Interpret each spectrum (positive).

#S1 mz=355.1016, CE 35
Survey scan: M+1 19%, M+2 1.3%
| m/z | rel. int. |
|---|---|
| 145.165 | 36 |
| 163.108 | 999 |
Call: Ion formula C16H19O9+; adduct and structure open. This scan alone may not settle the call. Some main peaks are unassigned, so the spectrum may be mixed. Eluted at 1001 s.

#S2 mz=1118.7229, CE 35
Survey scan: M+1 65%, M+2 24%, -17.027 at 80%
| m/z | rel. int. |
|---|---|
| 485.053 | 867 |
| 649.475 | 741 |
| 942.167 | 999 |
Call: Best ion formula, uncertain: C60H96N9O11+. This ion alone may not settle the call. Eluted at 1006 s.

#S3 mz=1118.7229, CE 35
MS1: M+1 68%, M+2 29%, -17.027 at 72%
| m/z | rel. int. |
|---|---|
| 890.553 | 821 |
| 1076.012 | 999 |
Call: Best ion formula, uncertain: C60H96N9O11+. This ion alone may not settle the call. Some main peaks are unassigned, so the spectrum may be mixed. Eluted at 933 s.

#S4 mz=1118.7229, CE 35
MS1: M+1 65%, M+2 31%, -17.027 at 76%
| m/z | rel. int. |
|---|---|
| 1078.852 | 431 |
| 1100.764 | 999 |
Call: Best ion formula, uncertain: C60H96N9O11+. This ion alone may not settle the call. Some main peaks are unassigned, so the spectrum may be mixed. Eluted at 971 s.

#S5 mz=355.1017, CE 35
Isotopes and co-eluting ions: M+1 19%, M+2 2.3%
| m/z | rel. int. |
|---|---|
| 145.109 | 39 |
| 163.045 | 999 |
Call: Ion formula C16H19O9+; adduct and structure open. This scan alone may not settle the call. Eluted at 997 s.

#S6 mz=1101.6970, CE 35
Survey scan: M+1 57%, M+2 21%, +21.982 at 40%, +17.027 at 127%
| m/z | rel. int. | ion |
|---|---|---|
| 339.192 | 45 |  |
| 391.115 | 31 |  |
| 485.291 | 169 |  |
| 486.334 | 62 |  |
| 504.303 | 35 |  |
| 514.366 | 28 |  |
| 536.185 | 31 |  |
| 607.304 | 95 |  |
| 632.379 | 28 |  |
| 647.336 | 280 |  |
| 665.264 | 999 |  |
| 745.495 | 36 |  |
| 834.430 | 44 | C44H60N5O11+ |
| 891.415 | 51 |  |
| 892.346 | 54 |  |
| 970.399 | 54 |  |
| 988.463 | 44 |  |
| 1043.417 | 202 |  |
| 1083.582 | 317 |  |
Call: Tentatively Aureobasidin A, CCC(C)C1NC(=O)C2CCCN2C(=O)C(Cc2ccccc2)N(C)C(=O)C(Cc2ccccc2)NC(=O)C(C(C)C)N(C)C(=O)C(C(C)CC)OC(=O)C(C(C)(C)O)N(C)C(=O)C(CC(C)C)NC(=O)C(C(C)C)N(C)C1=O or a related isomer (C60H92N8O11, [M+H]+). This scan alone may not settle the call. Confidence 0.52. Eluted at 957 s.
Chance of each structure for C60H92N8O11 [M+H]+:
Aureobasidin A, CCC(C)C1NC(=O)C2CCCN2C(=O)C(Cc2ccccc2)N(C)C(=O)C(Cc2ccccc2)NC(=O)C(C(C)C)N(C)C(=O)C(C(C)CC)OC(=O)C(C(C)(C)O)N(C)C(=O)C(CC(C)C)NC(=O)C(C(C)C)N(C)C1=O: 52%
CCC(C)C1OC(=O)C(C(C)(C)O)N(C)C(=O)C(CC(C)C)NC(=O)C(C(C)C)N(C)C(=O)C(CC(C)C)NC(=O)C2CCCN2C(=O)C(Cc2ccccc2)N(C)C(=O)C(Cc2ccccc2)NC(=O)C(C(C)C)N(C)C1=O: 4%
none of these: 44%

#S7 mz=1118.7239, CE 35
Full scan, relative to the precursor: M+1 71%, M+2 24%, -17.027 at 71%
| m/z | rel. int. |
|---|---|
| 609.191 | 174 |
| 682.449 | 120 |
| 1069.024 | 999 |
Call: Best ion formula, uncertain: C60H96N9O11+. This ion alone may not settle the call. Some main peaks are unassigned, so the spectrum may be mixed. Eluted at 980 s.

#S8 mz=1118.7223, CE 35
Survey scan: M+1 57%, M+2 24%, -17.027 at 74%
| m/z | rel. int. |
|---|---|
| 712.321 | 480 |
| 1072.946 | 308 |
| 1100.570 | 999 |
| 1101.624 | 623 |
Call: Best ion formula, uncertain: C60H96N9O11+. This ion alone may not settle the call. Some main peaks are unassigned, so the spectrum may be mixed. Eluted at 964 s.

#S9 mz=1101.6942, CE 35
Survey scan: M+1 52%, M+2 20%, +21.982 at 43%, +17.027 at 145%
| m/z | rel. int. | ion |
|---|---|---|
| 339.095 | 53 |  |
| 372.177 | 24 |  |
| 485.271 | 188 |  |
| 486.235 | 67 |  |
| 504.176 | 32 |  |
| 514.075 | 22 |  |
| 607.318 | 118 |  |
| 632.366 | 31 |  |
| 647.321 | 284 |  |
| 665.240 | 999 | C33H37N4O11+ |
| 745.052 | 24 |  |
| 834.364 | 21 |  |
| 859.448 | 20 |  |
| 873.670 | 24 |  |
| 891.431 | 53 |  |
| 892.322 | 42 |  |
| 970.546 | 20 |  |
| 988.471 | 35 |  |
| 1043.380 | 222 |  |
| 1083.675 | 275 | C60H91N8O10+ (H2O lost) |
Call: Tentatively Aureobasidin A, CCC(C)C1NC(=O)C2CCCN2C(=O)C(Cc2ccccc2)N(C)C(=O)C(Cc2ccccc2)NC(=O)C(C(C)C)N(C)C(=O)C(C(C)CC)OC(=O)C(C(C)(C)O)N(C)C(=O)C(CC(C)C)NC(=O)C(C(C)C)N(C)C1=O or a related isomer (C60H92N8O11, [M+H]+). Class: Peptidomimetics. This scan alone may not settle the call. Confidence 0.52. Eluted at 984 s.
Chance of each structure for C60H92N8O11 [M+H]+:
Aureobasidin A, CCC(C)C1NC(=O)C2CCCN2C(=O)C(Cc2ccccc2)N(C)C(=O)C(Cc2ccccc2)NC(=O)C(C(C)C)N(C)C(=O)C(C(C)CC)OC(=O)C(C(C)(C)O)N(C)C(=O)C(CC(C)C)NC(=O)C(C(C)C)N(C)C1=O: 52%
CCC(C)C1OC(=O)C(C(C)(C)O)N(C)C(=O)C(CC(C)C)NC(=O)C(C(C)C)N(C)C(=O)C(CC(C)C)NC(=O)C2CCCN2C(=O)C(Cc2ccccc2)N(C)C(=O)C(Cc2ccccc2)NC(=O)C(C(C)C)N(C)C1=O: 11%
CCC(C)C1N=C(O)C2CCCN2C(=O)C(C(O)c2ccccc2)N(C)C(=O)C(Cc2ccccc2)N=C(O)C(C(C)C)N(C)C(=O)C(C(C)CC)OC(=O)C(C(C)C)N(C)C(=O)C(CC(C)C)N=C(O)C(C(C)C)N(C)C1=O: 4%
CCC(C)C1NC(=O)C2CCCN2C(=O)C(Cc2ccccc2)N(C)C(=O)C(Cc2ccccc2)NC(=O)C(C(C)C)N(C)C(=O)C(C(C)CC)OC(=O)C(C(O)CC)N(C)C(=O)C(CC(C)C)NC(=O)C(C(C)C)N(C)C1=O: 3%
none of these: 30%

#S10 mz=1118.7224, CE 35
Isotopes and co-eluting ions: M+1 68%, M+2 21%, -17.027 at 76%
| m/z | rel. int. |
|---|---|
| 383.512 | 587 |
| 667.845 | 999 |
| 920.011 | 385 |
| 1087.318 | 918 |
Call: Best ion formula, uncertain: C60H96N9O11+. This ion alone may not settle the call. Some main peaks are unassigned, so the spectrum may be mixed. Eluted at 947 s.

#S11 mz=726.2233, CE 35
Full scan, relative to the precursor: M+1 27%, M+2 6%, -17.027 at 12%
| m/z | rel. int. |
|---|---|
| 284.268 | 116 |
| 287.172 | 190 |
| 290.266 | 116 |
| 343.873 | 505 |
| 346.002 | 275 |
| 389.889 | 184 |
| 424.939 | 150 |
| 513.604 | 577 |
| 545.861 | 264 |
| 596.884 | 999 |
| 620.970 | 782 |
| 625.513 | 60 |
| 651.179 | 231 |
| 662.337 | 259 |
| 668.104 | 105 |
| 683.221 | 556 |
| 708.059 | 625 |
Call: Ion formula C32H40NO18+; adduct and structure open. This ion alone may not settle the call. Some main peaks are unassigned, so the spectrum may be mixed. Eluted at 999 s.

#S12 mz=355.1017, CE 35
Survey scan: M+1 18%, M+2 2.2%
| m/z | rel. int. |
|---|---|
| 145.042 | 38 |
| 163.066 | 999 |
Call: Ion formula C16H19O9+; adduct and structure open. This scan alone may not settle the call. Some main peaks are unassigned, so the spectrum may be mixed. Eluted at 993 s.

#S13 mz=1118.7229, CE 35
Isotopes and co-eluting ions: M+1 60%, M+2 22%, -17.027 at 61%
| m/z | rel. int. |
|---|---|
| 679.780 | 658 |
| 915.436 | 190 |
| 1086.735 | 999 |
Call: Best ion formula, uncertain: C60H96N9O11+. This ion alone may not settle the call. Eluted at 968 s.

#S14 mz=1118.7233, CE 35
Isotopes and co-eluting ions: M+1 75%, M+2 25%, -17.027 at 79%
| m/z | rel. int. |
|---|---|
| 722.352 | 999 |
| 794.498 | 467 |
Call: Best ion formula, uncertain: C60H96N9O11+. This ion alone may not settle the call. Confidence 0.65. Eluted at 973 s.

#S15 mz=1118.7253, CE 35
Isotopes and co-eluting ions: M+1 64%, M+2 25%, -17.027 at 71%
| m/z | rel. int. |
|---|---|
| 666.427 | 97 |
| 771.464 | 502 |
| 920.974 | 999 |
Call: Best ion formula, uncertain: C60H96N9O11+. This ion alone may not settle the call. Some main peaks are unassigned, so the spectrum may be mixed. Eluted at 960 s.

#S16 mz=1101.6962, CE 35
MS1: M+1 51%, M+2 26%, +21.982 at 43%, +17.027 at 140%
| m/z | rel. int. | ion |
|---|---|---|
| 339.139 | 60 |  |
| 357.105 | 31 |  |
| 391.221 | 27 |  |
| 485.265 | 179 |  |
| 486.317 | 67 |  |
| 504.352 | 40 |  |
| 514.156 | 37 |  |
| 607.306 | 95 |  |
| 632.346 | 34 |  |
| 647.374 | 288 |  |
| 665.197 | 999 | C29H29N8O11+ |
| 745.291 | 31 |  |
| 834.264 | 24 |  |
| 859.379 | 24 |  |
| 891.409 | 48 |  |
| 892.442 | 69 |  |
| 970.504 | 56 |  |
| 988.361 | 39 |  |
| 1042.958 | 22 |  |
| 1043.591 | 168 |  |
| 1073.362 | 34 |  |
| 1083.624 | 294 |  |
Call: Tentatively Aureobasidin A, CCC(C)C1NC(=O)C2CCCN2C(=O)C(Cc2ccccc2)N(C)C(=O)C(Cc2ccccc2)NC(=O)C(C(C)C)N(C)C(=O)C(C(C)CC)OC(=O)C(C(C)(C)O)N(C)C(=O)C(CC(C)C)NC(=O)C(C(C)C)N(C)C1=O or a related isomer (C60H92N8O11, [M+H]+). Class: Peptidomimetics. This scan alone may not settle the call. Confidence 0.52. Eluted at 926 s.
Chance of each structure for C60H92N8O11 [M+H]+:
Aureobasidin A, CCC(C)C1NC(=O)C2CCCN2C(=O)C(Cc2ccccc2)N(C)C(=O)C(Cc2ccccc2)NC(=O)C(C(C)C)N(C)C(=O)C(C(C)CC)OC(=O)C(C(C)(C)O)N(C)C(=O)C(CC(C)C)NC(=O)C(C(C)C)N(C)C1=O: 52%
CCC(C)C1OC(=O)C(C(C)(C)O)N(C)C(=O)C(CC(C)C)NC(=O)C(C(C)C)N(C)C(=O)C(CC(C)C)NC(=O)C2CCCN2C(=O)C(Cc2ccccc2)N(C)C(=O)C(Cc2ccccc2)NC(=O)C(C(C)C)N(C)C1=O: 9%
CCC(C)C1NC(=O)C2CCCN2C(=O)C(Cc2ccccc2)N(C)C(=O)C(Cc2ccccc2)NC(=O)C(C(C)C)N(C)C(=O)C(C(C)CC)OC(=O)C(C(O)CC)N(C)C(=O)C(CC(C)C)NC(=O)C(C(C)C)N(C)C1=O: 5%
CCC(C)C1N=C(O)C2CCCN2C(=O)C(C(O)c2ccccc2)N(C)C(=O)C(Cc2ccccc2)N=C(O)C(C(C)C)N(C)C(=O)C(C(C)CC)OC(=O)C(C(C)C)N(C)C(=O)C(CC(C)C)N=C(O)C(C(C)C)N(C)C1=O: 4%
none of these: 30%

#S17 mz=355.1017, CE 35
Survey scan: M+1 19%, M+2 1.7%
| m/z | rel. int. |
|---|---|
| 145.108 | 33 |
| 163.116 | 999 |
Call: Ion formula C16H19O9+; adduct and structure open. This scan alone may not settle the call. Some main peaks are unassigned, so the spectrum may be mixed. Eluted at 996 s.

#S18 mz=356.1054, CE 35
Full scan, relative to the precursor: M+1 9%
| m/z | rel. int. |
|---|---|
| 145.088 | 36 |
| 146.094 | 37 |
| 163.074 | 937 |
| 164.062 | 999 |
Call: [M+H]+ of C16H18O9; probably Chlorogenic Acid, O=C(C=Cc1ccc(O)c(O)c1)OC1CC(O)(C(=O)O)CC(O)C1O or a near isomer. The selected precursor is its M+1 isotope peak. Confidence 0.79. Eluted at 996 s.

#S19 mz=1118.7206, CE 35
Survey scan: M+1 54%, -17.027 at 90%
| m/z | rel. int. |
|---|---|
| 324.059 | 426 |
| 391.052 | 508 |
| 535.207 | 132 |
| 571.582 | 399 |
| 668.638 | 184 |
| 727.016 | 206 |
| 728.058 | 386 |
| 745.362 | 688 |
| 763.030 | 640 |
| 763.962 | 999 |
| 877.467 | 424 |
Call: Ion formula C60H96N9O11+; adduct and structure open. This ion alone may not settle the call. Some main peaks are unassigned, so the spectrum may be mixed. Eluted at 988 s.

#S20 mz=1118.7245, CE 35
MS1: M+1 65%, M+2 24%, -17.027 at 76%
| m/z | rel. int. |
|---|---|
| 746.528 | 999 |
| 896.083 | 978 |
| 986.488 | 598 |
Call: Best ion formula, uncertain: C60H96N9O11+. This ion alone may not settle the call. Some main peaks are unassigned, so the spectrum may be mixed. Eluted at 1013 s.

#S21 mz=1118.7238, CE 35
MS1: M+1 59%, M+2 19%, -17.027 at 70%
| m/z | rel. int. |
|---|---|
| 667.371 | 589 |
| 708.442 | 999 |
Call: Best ion formula, uncertain: C60H96N9O11+. This ion alone may not settle the call. Confidence 0.63. Eluted at 928 s.

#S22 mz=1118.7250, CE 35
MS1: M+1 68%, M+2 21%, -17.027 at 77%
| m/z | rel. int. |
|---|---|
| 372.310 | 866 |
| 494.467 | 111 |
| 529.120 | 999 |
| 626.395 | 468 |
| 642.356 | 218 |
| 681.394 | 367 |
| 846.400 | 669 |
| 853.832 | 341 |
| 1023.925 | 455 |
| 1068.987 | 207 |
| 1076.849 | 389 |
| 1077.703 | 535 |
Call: Best ion formula, uncertain: C60H96N9O11+. This ion alone may not settle the call. Some main peaks are unassigned, so the spectrum may be mixed. Eluted at 939 s.

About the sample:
Organism listed for the study: Brassica oleracea var. capitata
Mass spectrometer: LTQ-FT (Thermo Fisher Scientific)
This injection: organism: Brassica oleracea var. capitata; tissue: leaf; cultivar: Satsuki Jouou
Project: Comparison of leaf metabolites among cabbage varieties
